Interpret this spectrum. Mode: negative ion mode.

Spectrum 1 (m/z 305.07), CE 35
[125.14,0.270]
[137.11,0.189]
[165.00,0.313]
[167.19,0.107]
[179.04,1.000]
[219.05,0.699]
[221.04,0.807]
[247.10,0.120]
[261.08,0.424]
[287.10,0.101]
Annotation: Ion formula probably C15H13O7-. RT = 16.2 min

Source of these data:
Listed for the study as a whole: Jatropha curcas, blank sample
Acquired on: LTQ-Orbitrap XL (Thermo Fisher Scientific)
Sample: dev stage: stage 1 (female flower-buds); organism: Jatropha curcas; tissue: fruit; isolate: KDRI2022_SE15_JC0001
Project: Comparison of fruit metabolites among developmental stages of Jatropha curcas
